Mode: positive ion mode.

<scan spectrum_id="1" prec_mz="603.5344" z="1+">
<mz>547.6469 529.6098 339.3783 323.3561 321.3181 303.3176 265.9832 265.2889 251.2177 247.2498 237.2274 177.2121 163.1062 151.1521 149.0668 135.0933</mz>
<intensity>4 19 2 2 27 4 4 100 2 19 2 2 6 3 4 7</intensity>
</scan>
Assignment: Best ion formula, uncertain: C39H71O4+. It comes off at 17.4 min.

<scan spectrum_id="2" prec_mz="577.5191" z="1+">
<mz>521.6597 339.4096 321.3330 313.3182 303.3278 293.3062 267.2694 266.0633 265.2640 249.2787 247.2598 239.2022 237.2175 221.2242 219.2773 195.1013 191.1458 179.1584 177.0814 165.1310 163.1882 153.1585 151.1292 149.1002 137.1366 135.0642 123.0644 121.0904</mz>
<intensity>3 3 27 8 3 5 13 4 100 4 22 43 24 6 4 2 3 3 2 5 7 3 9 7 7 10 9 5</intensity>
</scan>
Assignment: Ion formula C37H69O4+; adduct and structure open. This scan alone may not settle the call. It comes off at 17.6 min.

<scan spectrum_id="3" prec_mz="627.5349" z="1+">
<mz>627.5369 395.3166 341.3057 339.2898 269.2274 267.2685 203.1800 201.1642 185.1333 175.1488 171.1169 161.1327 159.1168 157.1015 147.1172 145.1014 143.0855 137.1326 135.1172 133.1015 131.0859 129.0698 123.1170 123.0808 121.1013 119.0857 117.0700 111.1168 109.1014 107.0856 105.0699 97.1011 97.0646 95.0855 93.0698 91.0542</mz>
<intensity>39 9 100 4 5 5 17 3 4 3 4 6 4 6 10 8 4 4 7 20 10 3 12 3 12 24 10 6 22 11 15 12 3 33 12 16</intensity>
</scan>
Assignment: Fragments: 341.3057 C21H41O3+, 203.1800 C15H23+, 133.1015 C10H13+, 119.0857 C9H11+, 109.1014 C8H13+, 95.0855 C7H11+. Best ion formula, uncertain: C41H71O4+. It comes off at 17.7 min.

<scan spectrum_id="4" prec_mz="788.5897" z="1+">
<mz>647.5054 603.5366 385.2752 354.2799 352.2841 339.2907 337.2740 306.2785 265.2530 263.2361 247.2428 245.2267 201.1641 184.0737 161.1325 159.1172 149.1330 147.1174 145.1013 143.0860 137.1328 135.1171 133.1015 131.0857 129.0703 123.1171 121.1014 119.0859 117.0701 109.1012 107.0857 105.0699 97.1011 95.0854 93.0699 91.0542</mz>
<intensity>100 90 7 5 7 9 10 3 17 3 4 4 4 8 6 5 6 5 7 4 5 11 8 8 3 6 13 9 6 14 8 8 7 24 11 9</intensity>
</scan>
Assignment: By mass alone: 135.1171 C10H15+, 121.1014 C9H13+, 109.1012 C8H13+, 95.0854 C7H11+, 93.0699 C7H9+. Formula: undetermined. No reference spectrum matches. It comes off at 17.8 min.

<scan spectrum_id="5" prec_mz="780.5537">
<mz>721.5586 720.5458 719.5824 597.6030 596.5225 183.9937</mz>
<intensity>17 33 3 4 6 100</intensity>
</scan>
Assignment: Best ion formula, uncertain: C44H79NO8P+. This scan alone may not settle the call. It comes off at 18.1 min.

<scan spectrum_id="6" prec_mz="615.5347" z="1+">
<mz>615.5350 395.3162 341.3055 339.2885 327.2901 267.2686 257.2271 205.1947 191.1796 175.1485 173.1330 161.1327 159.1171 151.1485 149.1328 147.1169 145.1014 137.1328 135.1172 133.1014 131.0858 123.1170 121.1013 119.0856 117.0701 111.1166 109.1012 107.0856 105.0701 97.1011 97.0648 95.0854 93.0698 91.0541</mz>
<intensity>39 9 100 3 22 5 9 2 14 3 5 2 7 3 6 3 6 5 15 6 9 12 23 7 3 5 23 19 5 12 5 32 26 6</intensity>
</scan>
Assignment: Fragments: 341.3055 C21H41O3+, 327.2901 C20H39O3+, 121.1013 C9H13+, 109.1012 C8H13+, 95.0854 C7H11+, 93.0698 C7H9+. Best ion formula, uncertain: C40H71O4+. It comes off at 18.1 min.

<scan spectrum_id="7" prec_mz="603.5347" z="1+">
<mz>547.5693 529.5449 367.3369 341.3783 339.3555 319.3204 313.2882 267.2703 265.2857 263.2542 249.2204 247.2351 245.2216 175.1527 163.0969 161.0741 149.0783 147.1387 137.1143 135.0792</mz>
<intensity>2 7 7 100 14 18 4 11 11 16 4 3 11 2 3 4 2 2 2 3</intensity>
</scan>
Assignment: Fragments: 341.3783 C23H49O+, 313.2882 C23H37+. Best ion formula, uncertain: C39H71O4+. It comes off at 18.2 min.

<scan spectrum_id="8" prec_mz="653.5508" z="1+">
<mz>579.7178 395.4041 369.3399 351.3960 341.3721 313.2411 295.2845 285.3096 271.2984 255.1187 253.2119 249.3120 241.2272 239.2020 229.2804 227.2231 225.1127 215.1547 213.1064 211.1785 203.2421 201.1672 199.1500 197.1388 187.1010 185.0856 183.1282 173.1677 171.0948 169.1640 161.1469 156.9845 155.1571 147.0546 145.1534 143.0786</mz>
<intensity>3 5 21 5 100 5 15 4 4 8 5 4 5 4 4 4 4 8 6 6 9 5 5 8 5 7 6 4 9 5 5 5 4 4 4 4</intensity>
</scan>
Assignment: Ion formula C43H73O4+; adduct and structure open. This scan alone may not settle the call. Much of the strong signal is not assigned to this ion. It comes off at 18.4 min.

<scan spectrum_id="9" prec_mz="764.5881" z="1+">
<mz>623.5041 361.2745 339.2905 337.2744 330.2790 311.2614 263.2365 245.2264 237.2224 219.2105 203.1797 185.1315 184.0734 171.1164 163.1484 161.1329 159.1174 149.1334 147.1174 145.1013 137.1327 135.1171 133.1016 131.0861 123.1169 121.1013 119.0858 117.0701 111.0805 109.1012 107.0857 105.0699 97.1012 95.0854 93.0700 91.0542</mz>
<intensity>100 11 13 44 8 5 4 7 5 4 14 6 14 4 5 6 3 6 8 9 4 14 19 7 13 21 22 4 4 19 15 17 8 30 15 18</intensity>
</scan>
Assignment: By mass alone: 133.1016 C10H13+, 121.1013 C9H13+, 119.0858 C9H11+, 109.1012 C8H13+, 95.0854 C7H11+. Formula: undetermined. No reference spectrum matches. It comes off at 18.7 min.

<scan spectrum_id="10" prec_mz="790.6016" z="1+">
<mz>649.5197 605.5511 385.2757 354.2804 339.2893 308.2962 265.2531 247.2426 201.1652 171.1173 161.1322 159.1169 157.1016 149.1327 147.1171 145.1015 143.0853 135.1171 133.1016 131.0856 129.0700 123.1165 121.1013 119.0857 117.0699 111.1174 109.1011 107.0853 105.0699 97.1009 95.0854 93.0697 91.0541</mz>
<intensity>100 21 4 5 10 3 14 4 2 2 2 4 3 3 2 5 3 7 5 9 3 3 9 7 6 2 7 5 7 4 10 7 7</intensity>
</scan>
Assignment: By mass alone: 135.1171 C10H15+, 131.0856 C10H11+, 121.1013 C9H13+, 105.0699 C8H9+, 95.0854 C7H11+. Formula: undetermined. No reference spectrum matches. It comes off at 19.4 min.

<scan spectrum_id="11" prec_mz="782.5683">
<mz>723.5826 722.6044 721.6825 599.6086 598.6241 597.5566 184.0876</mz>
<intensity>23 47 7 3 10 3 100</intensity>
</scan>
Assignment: Best ion formula, uncertain: C44H81NO8P+. This scan alone may not settle the call. It comes off at 19.5 min.

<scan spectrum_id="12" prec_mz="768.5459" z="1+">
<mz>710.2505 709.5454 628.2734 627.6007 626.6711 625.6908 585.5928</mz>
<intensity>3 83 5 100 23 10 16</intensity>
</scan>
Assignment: Best ion formula, uncertain: C43H77NO8P+. The selected precursor is its M+2 isotope peak. It comes off at 20.0 min.

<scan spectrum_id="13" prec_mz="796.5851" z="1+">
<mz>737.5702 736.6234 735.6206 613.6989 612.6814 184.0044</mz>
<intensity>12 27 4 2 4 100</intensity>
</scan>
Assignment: Best ion formula, uncertain: C45H83NO8P+. This scan alone may not settle the call. It comes off at 20.1 min.

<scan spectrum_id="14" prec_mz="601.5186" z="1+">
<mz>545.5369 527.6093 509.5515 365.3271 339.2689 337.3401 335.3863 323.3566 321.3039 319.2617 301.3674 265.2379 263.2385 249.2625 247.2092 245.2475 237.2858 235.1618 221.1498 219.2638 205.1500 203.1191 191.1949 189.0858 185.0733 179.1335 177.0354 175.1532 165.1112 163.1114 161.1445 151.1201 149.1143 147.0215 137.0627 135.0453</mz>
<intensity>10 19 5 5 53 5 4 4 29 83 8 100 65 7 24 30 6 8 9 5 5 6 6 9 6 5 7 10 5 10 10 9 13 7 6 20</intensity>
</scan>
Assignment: Peaks explained: 245.2475 C15H33O2+, 163.1114 C11H15O+. Best ion formula, uncertain: C39H69O4+. It comes off at 20.2 min.

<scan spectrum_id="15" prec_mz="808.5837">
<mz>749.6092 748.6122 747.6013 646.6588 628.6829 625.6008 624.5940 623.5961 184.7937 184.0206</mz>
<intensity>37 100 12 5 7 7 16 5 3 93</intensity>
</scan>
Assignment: Assigned ions: 624.5940 C39H78NO4+, 623.5961 C40H79O4+. Best ion formula, uncertain: C46H83NO8P+. It comes off at 20.2 min.

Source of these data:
Species: Homo sapiens
MS platform: LTQ Orbitrap Velos
Strain: Huh7 cell line
Material: cultured cells (lipid extract)
Time: 72 h
Treatment: vehicle (DMSO)
Method: positive ion mode lipidomics, LC-MS/MS
Dataset: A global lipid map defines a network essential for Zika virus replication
